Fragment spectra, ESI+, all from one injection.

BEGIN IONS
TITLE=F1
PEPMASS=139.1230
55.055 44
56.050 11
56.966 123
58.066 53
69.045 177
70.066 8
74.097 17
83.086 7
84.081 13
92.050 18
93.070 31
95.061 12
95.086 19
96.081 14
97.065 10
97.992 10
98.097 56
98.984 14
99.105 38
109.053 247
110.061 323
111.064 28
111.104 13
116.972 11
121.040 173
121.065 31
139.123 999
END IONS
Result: Best ion formula, uncertain: C8H15N2+. The call may need more than this one scan. Retention 1557 s.

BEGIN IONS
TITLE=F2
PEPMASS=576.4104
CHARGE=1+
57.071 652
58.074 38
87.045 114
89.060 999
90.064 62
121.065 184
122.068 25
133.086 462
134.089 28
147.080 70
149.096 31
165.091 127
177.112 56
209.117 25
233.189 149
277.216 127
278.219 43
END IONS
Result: Tentatively Anapoe-X-114, CC(C)(C)CC(C)(C)c1ccc(OCCOCCOCCOCCOCCOCCOCCOCCO)cc1 (C30H54O9, [M+NH4]+). Retention 1561 s.
Fragment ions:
  57.071 C4H9+
  87.045 C4H7O2+
  89.060 C4H9O2+
  121.065 C8H9O+
  133.086 C6H13O3+
  147.080 C10H11O+
  165.091 C10H13O2+
  177.112 C8H17O4+
  233.189 C16H25O+
  277.216 C18H29O2+
Structure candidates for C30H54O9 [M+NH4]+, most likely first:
  Anapoe-X-114, CC(C)(C)CC(C)(C)c1ccc(OCCOCCOCCOCCOCCOCCOCCOCCO)cc1 (0.52)
  CCCCCCCCc1ccc(OCCOCCOCCOCCOCCOCCOCCOCCO)cc1 (0.11)
  none of these (0.37)

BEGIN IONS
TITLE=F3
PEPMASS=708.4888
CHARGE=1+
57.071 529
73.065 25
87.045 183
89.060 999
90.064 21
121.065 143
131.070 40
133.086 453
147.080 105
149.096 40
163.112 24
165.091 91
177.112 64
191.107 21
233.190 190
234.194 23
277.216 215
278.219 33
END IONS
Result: Likely Octoxynol-11, CC(C)(C)CC(C)(C)c1ccc(OCCOCCOCCOCCOCCOCCOCCOCCOCCOCCOCCO)cc1 (C36H66O12, [M+NH4]+). Class: Benzene and substituted derivatives. Retention 1564 s.
Fragment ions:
  57.071 C4H9+ from *C(C)(C)C
  87.045 C4H7O2+
  89.060 C4H9O2+ from *CCOCCO
  121.065 C8H9O+
  131.070 C6H11O3+
  133.086 C6H13O3+ from *CCOCCOCCO
  147.080 C10H11O+
  149.096 C10H13O+
  165.091 C10H13O2+
  177.112 C8H17O4+ from *CCOCCOCCOCCO
  233.190 C16H25O+ from *CCOc1ccc(C(C)(C)CC(C)(C)C)cc1
  277.216 C18H29O2+ from *CCOCCOc1ccc(C(C)(C)CC(C)(C)C)cc1
Structure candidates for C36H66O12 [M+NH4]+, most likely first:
  Octoxynol-11, CC(C)(C)CC(C)(C)c1ccc(OCCOCCOCCOCCOCCOCCOCCOCCOCCOCCOCCO)cc1 (0.76)
  CCCCCCCCc1ccc(OCCOCCOCCOCCOCCOCCOCCOCCOCCOCCOCCO)cc1 (0.03)
  none of these (0.21)

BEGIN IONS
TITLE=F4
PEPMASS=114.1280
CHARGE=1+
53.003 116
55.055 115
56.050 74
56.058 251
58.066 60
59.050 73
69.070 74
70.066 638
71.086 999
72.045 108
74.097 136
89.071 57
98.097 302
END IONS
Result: Best ion formula, uncertain: C7H16N+. Retention 1574 s.
Fragment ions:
  55.055 C4H7+ loss of C3H9N
  56.050 C3H6N+ loss of C4H10
  58.066 C3H8N+ loss of C4H8
  69.070 C5H9+ loss of C2H7N
  70.066 C4H8N+ loss of C3H8
  71.086 C5H11+ loss of C2H5N
  74.097 C4H12N+ loss of C3H4
  98.097 C6H12N+ loss of CH4

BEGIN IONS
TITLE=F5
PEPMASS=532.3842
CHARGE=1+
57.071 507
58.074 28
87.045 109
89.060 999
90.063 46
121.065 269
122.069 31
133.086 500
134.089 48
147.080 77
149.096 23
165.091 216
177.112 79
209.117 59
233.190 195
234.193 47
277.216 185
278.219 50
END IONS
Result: Likely CC(C)(C)CC(C)(C)c1ccc(OCCOCCOCCOCCOCCOCCOCCO)cc1 (C28H50O8, [M+NH4]+). Class: Benzene and substituted derivatives. Retention 1576 s.
Fragment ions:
  57.071 C4H9+ from *C(C)(C)C
  87.045 C4H7O2+
  121.065 C8H9O+
  147.080 C10H11O+
  165.091 C10H13O2+
  209.117 C12H17O3+
  233.190 C16H25O+ from *CCOc1ccc(C(C)(C)CC(C)(C)C)cc1
  277.216 C18H29O2+ from *CCOCCOc1ccc(C(C)(C)CC(C)(C)C)cc1
Structure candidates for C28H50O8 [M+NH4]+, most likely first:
  CC(C)(C)CC(C)(C)c1ccc(OCCOCCOCCOCCOCCOCCOCCO)cc1 (0.78)
  none of these (0.22)

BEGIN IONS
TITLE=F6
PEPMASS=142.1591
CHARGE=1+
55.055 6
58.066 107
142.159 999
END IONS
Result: The ion is C9H20N+. Retention 1576 s.
Fragment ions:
  55.055 C4H7+ loss of C5H13N
  58.066 C3H8N+ loss of C6H12
  142.159 C9H20N+ (precursor)
Structure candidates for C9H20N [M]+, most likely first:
  1,1-dimethyl-2-propylpyrrolidin-1-ium, CCCC1CCC[N+]1(C)C (0.16)
  1,1,2,2,3-pentamethylpyrrolidin-1-ium, CC1CC[N+](C)(C)C1(C)C (0.07)
  1,1,3,5-tetramethylpiperidin-1-ium, CC1CC(C)C[N+](C)(C)C1 (0.07)
  none of these (0.70)

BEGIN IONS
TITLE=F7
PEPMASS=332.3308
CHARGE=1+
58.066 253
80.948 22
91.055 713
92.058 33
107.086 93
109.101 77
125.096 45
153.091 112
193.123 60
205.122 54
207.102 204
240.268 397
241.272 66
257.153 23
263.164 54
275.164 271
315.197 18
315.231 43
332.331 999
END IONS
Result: [M]+ of C23H42N; probably Benzyl-dimethyl-tetradecylammonium, CCCCCCCCCCCCCC[N+](C)(C)Cc1ccccc1 or a near isomer. Class: Benzene and substituted derivatives. Retention 1577 s.
Fragment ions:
  58.066 C3H8N+
  91.055 C7H7+
  107.086 C8H11+
  109.101 C8H13+
  240.268 C16H34N+ loss of C7H8
  332.331 C23H42N+ (precursor)
Structure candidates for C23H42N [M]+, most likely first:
  Benzyl-dimethyl-tetradecylammonium, CCCCCCCCCCCCCC[N+](C)(C)Cc1ccccc1 (0.73)
  none of these (0.27)

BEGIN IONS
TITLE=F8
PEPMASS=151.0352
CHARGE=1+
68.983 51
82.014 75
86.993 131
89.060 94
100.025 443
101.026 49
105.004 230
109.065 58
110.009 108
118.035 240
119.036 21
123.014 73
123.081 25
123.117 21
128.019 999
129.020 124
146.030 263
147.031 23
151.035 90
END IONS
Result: Likely magnesium adduct ion: MgC5H7N2O2+. Retention 1581 s.

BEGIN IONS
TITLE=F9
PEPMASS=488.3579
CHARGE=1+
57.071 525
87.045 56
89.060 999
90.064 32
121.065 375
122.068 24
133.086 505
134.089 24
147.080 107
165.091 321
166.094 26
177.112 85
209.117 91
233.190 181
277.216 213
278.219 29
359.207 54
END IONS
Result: Likely CC(C)(C)CC(C)(C)c1ccc(OCCOCCOCCOCCOCCOCCO)cc1 (C26H46O7, [M+NH4]+). Class: Benzene and substituted derivatives. Retention 1583 s.
Fragment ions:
  57.071 C4H9+ from *C(C)(C)C
  87.045 C4H7O2+
  121.065 C8H9O+
  147.080 C10H11O+
  165.091 C10H13O2+
  209.117 C12H17O3+
  233.190 C16H25O+ from *CCOc1ccc(C(C)(C)CC(C)(C)C)cc1
  359.207 C18H31O7+ from *c1ccc(OCCOCCOCCOCCOCCOCCO)cc1
Structure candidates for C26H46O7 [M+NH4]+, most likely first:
  CC(C)(C)CC(C)(C)c1ccc(OCCOCCOCCOCCOCCOCCO)cc1 (0.77)
  none of these (0.23)

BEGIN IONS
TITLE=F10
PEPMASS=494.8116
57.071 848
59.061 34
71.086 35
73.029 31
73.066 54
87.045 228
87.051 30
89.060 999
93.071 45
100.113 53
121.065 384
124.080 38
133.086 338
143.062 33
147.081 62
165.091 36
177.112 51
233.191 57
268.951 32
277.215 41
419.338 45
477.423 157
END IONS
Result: Small ions: 133.086 C6H13O3+, 121.065 C8H9O+, 100.113 C6H14N+, 89.060 C4H9O2+. No confident formula. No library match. Retention 1584 s.

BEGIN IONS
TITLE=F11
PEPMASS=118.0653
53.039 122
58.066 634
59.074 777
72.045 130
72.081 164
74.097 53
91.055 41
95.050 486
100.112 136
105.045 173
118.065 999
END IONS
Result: Best ion formula, uncertain: C8H8N+. The call may need more than this one scan. Retention 1586 s.

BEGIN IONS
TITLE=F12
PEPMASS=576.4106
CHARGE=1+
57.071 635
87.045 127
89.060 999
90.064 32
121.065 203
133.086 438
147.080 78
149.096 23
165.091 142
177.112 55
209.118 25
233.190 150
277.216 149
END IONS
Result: Likely Anapoe-X-114, CC(C)(C)CC(C)(C)c1ccc(OCCOCCOCCOCCOCCOCCOCCOCCO)cc1 (C30H54O9, [M+NH4]+). Class: Benzene and substituted derivatives. Retention 1587 s.
Fragment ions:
  57.071 C4H9+ from *C(C)(C)C
  87.045 C4H7O2+
  89.060 C4H9O2+ from *CCOCCO
  121.065 C8H9O+
  133.086 C6H13O3+ from *CCOCCOCCO
  147.080 C10H11O+
  165.091 C10H13O2+
  177.112 C8H17O4+ from *CCOCCOCCOCCO
  233.190 C16H25O+ from *CCOc1ccc(C(C)(C)CC(C)(C)C)cc1
  277.216 C18H29O2+ from *CCOCCOc1ccc(C(C)(C)CC(C)(C)C)cc1
Structure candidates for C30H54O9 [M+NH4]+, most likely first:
  Anapoe-X-114, CC(C)(C)CC(C)(C)c1ccc(OCCOCCOCCOCCOCCOCCOCCOCCO)cc1 (0.72)
  none of these (0.28)

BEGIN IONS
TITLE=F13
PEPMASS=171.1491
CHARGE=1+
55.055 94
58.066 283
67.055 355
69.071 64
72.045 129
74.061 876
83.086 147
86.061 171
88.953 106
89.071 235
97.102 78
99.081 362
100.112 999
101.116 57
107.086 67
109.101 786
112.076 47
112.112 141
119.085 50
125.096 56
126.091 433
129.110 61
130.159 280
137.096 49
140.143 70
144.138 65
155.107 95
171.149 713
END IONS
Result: Ion C9H19N2O+, likely [M+H]+ of C9H18N2O; structure open. Retention 1593 s.
Fragment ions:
  55.055 C4H7+ loss of C5H12N2O
  58.066 C3H8N+ loss of C6H11NO
  67.055 C5H7+ loss of C4H12N2O
  69.071 C5H9+ loss of C4H10N2O
  72.045 C3H6NO+ loss of C6H13N
  74.061 C3H8NO+ loss of C6H11N
  83.086 C6H11+ loss of C3H8N2O
  86.061 C4H8NO+ loss of C5H11N
  89.071 C3H9N2O+ loss of C6H10
  97.102 C7H13+ loss of C2H6N2O
  99.081 C6H11O+ loss of C3H8N2
  100.112 C6H14N+ loss of C3H5NO
  107.086 C8H11+ loss of CH8N2O
  109.101 C8H13+ loss of CH6N2O
  112.076 C6H10NO+ loss of C3H9N
  112.112 C7H14N+ loss of C2H5NO
  125.096 C8H13O+ loss of CH6N2
  126.091 C7H12NO+ loss of C2H7N
  144.138 C8H18NO+ loss of HCN
  171.149 C9H19N2O+ (precursor)

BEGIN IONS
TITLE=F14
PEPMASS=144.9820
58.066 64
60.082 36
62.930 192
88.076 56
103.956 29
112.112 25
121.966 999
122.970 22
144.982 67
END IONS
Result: Reads as inorganic or metal-containing ion. This scan alone may not settle the call. Retention 1594 s.

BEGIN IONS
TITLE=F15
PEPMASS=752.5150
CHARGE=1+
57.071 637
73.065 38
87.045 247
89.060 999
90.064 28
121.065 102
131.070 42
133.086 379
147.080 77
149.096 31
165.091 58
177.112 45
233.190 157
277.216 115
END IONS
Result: Likely CC(C)(C)CC(C)(C)c1ccc(OCCOCCOCCOCCOCCOCCOCCOCCOCCOCCOCCOCCO)cc1 (C38H70O13, [M+NH4]+). Class: Benzene and substituted derivatives. Retention 1609 s.
Fragment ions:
  57.071 C4H9+ from *C(C)(C)C
  87.045 C4H7O2+
  89.060 C4H9O2+ from *CCOCCO
  121.065 C8H9O+
  131.070 C6H11O3+
  133.086 C6H13O3+ from *CCOCCOCCO
  147.080 C10H11O+
  165.091 C10H13O2+
  177.112 C8H17O4+ from *CCOCCOCCOCCO
  233.190 C16H25O+ from *CCOc1ccc(C(C)(C)CC(C)(C)C)cc1
  277.216 C18H29O2+ from *CCOCCOc1ccc(C(C)(C)CC(C)(C)C)cc1
Structure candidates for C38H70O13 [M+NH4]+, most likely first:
  CC(C)(C)CC(C)(C)c1ccc(OCCOCCOCCOCCOCCOCCOCCOCCOCCOCCOCCOCCO)cc1 (0.75)
  CCCCCCCCc1ccc(OCCOCCOCCOCCOCCOCCOCCOCCOCCOCCOCCOCCO)cc1 (0.04)
  none of these (0.21)

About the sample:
Source given for the study: Water
Preparation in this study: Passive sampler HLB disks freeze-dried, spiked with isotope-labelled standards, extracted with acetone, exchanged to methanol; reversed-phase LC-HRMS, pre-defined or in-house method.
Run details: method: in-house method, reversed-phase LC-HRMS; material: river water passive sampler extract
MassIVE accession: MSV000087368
